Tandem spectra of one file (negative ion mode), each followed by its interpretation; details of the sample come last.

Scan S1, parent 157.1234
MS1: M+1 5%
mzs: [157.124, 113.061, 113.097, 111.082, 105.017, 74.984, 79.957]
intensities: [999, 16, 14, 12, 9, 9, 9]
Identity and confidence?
C9H17O2-; most likely C9H18O2 as [M-H]-. No structure assigned. (p = 0.88). It comes off at 7.6 min.
Fragment ions: 111.082 C7H11O-; 113.061 C6H9O2-; 113.097 C7H13O-; 157.124 C9H17O2- (precursor)
Ranked candidates for C9H18O2 [M-H]-: 3,5,5-trimethyl-hexanoic acid, CC(CC(=O)O)CC(C)(C)C (29%); 3-ethyl-2,3-dimethylpentanoic acid, CCC(C)(CC)C(C)C(=O)O (7%); something else (64%)

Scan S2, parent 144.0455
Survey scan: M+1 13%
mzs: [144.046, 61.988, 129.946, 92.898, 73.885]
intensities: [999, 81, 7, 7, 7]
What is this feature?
The ion is C9H6NO-. It comes off at 7.6 min.

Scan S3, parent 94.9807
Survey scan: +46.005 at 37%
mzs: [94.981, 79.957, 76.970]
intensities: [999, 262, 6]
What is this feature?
[M-H]- of CH4O3S; a weak lead is Methanesulfonic acid, CS(=O)(=O)O or something close to it. (p = 0.51). It comes off at 7.8 min.
Ranked candidates for CH4O3S [M-H]-: Methanesulfonic acid, CS(=O)(=O)O (48%); something else (52%)

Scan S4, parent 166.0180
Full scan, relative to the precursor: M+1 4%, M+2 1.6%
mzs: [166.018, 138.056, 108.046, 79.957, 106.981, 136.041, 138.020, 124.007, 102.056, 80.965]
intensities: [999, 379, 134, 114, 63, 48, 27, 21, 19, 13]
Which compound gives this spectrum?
The ion is C4H8NO4S-. It comes off at 8.1 min.

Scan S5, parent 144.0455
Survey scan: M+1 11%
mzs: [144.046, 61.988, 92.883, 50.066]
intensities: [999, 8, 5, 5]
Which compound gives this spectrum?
The ion is C9H6NO-. It comes off at 8.1 min.

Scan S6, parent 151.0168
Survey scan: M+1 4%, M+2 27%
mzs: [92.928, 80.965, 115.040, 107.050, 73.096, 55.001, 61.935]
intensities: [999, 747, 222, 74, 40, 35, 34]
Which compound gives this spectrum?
Likely inorganic or metal-containing ion. (p = 0.80). It comes off at 8.2 min.

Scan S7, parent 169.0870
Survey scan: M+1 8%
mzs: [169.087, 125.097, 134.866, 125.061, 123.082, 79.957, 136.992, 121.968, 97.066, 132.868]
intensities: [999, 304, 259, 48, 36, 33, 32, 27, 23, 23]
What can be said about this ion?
Best ion formula, uncertain: C9H13O3-. The call may need more than this one scan. (p = 0.84). It comes off at 8.2 min.
Fragment ions: 97.066 C6H9O-; 123.082 C8H11O-; 125.061 C7H9O2-; 125.097 C8H13O-; 169.087 C9H13O3- (precursor)

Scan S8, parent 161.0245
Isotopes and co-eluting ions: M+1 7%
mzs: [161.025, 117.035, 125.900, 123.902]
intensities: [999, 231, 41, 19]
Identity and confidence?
[M-H]- of C9H6O3; best candidate, uncertain: 4-Hydroxycoumarin, O=c1cc(O)c2ccccc2o1. Class: Coumarins and derivatives. (p = 0.53). It comes off at 8.2 min.
Fragment ions: 117.035 C8H5O-; 161.025 C9H5O3- (precursor)
Ranked candidates for C9H6O3 [M-H]-: 4-Hydroxycoumarin, O=c1cc(O)c2ccccc2o1 (53%); something else (47%)

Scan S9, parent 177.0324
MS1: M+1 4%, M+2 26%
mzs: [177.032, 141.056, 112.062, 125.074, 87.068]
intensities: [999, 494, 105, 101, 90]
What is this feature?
Best ion formula, uncertain: C7H10ClO3-. (p = 0.59). It comes off at 8.3 min.
Fragment ions: 141.056 C7H9O3-; 177.032 C7H10ClO3- (precursor)

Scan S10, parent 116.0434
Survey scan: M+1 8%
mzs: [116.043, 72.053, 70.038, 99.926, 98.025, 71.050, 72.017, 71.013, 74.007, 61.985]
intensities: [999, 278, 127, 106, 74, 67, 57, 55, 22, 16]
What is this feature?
The ion is C5H7O3-. What was isolated is the M+1 isotope of that ion. It comes off at 8.3 min.

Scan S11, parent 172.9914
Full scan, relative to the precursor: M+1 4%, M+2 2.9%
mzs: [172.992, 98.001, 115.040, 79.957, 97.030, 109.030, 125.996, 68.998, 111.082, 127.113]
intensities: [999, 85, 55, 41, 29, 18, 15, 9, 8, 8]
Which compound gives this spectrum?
[M-H]- of C6H6O4S; best candidate, uncertain: O-phenolsulfonic acid, O=S(=O)(O)c1ccccc1O. Class: Benzene and substituted derivatives. (p = 0.64). It comes off at 8.3 min.
Fragment ions: 68.998 C3HO2-; 97.030 C5H5O2-; 98.001 C4H2O3-•; 109.030 C6H5O2-; 172.992 C6H5O4S- (precursor)
Ranked candidates for C6H6O4S [M-H]-: O-phenolsulfonic acid, O=S(=O)(O)c1ccccc1O (64%); Phenolsulfonic acid, O=S(=O)(O)c1ccc(O)cc1 (10%); m-Phenolsulfonic acid, O=S(=O)(O)c1cccc(O)c1 (9%); something else (17%)

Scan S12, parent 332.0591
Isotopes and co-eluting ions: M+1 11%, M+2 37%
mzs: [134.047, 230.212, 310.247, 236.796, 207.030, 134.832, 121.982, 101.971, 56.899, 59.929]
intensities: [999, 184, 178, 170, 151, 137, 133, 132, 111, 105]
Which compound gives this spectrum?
[M+Cl]- of C11H15N5O3S; best candidate, uncertain: 5'-methylthioadenosine, CSCC1OC(n2cnc3c(N)ncnc32)C(O)C1O. (p = 0.64). It comes off at 8.7 min.
Fragment ions: 121.982 C4N3S-; 134.047 C5H4N5-; 207.030 C5H8ClN4O3-
Ranked candidates for C11H15N5O3S [M+Cl]-: 5'-methylthioadenosine, CSCC1OC(n2cnc3c(N)ncnc32)C(O)C1O (64%); something else (36%)

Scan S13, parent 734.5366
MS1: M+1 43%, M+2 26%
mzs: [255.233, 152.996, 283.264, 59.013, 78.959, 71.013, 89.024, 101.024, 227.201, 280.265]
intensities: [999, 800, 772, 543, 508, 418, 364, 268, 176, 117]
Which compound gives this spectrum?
Ranked ion formulas (unconfirmed): C39H77NO9P- 0.51. Under C39H77NO9P-: main product ions: 283.264 C18H35O2-, 280.265 C18H34NO-, 255.233 C16H31O2-, 227.201 C14H27O2-, 152.996 C3H6O5P-, 101.024 C4H5O3-, 89.024 C3H5O3-, 78.959 O3P-, 71.013 C3H3O2-, 59.013 C2H3O2-. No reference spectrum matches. It comes off at 8.8 min.

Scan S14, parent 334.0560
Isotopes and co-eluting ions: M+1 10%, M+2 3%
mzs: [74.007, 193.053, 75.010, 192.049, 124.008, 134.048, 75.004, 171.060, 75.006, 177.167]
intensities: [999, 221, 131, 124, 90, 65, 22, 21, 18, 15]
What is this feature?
[M+Cl]- of C11H15N5O3S; best candidate, uncertain: 5'-methylthioadenosine, CSCC1OC(n2cnc3c(N)ncnc32)C(O)C1O. What was isolated is the M+2 isotope of that ion. (p = 0.59). It comes off at 8.8 min.

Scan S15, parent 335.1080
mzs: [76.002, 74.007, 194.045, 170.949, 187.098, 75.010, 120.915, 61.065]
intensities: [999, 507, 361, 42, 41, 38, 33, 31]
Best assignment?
The ion is C16H19N2O4S-. Another ion of the same compound would help confirm this. Much of the strong signal is not assigned to this ion. The spectrum may be mixed. It comes off at 8.8 min.

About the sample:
Source: Mus musculus
Mass spectrometer: Thermo Exactive Plus Orbitrap
Treatment: cystine starvation plus LPS
Method: HILIC, negative mode
Time: 9 h
Genotype: wild type
Material: bone marrow-derived macrophages
Sample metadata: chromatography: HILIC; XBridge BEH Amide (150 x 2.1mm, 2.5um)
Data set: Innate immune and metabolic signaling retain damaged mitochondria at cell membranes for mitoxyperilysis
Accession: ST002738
